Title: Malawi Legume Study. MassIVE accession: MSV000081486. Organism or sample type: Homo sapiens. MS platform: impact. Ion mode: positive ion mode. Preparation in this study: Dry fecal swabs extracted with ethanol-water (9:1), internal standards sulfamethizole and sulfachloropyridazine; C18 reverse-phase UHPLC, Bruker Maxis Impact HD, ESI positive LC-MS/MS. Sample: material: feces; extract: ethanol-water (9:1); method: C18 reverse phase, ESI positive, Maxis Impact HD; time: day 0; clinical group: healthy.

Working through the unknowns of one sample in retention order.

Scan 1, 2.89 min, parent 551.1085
high (30-100%): 303.0520 [C15H11O7+]
mid (10-30%): 127.0399 [C6H7O3+] 180.0988 304.0580
low (0-10%): 120.0816 145.0512 231.0569 257.0483 391.2332 547.6333
-> Composition C24H23O15+; not identified further. A better scan would help confirm this.

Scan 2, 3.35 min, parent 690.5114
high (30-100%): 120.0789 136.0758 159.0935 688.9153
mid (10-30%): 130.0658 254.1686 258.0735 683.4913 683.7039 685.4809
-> By mass alone: 130.0658 C9H8N+. Commonly read as 130.0658 (indole methylene), though other structures fit.

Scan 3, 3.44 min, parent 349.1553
high (30-100%): 263.0817 [C16H11N2O2+ loss of C5H10O] 349.1537 [precursor]
mid (10-30%): 207.0921 [C14H11N2+] 230.0884 235.0881 [C15H11N2O+] 261.0667 [C16H9N2O2+ loss of C5H12O] 317.1281 [C20H17N2O2+ loss of CH4O]
low (0-10%): 236.0891 264.0844 275.1595
-> Best ion formula, uncertain: C21H21N2O3+.
Chance of each structure for C21H21N2O3 [M]+: Serpentine, COC(=O)C1=COC(C)C2C[n+]3ccc4c([nH]c5ccccc54)c3CC12, p=0.30; none of these, p=0.70
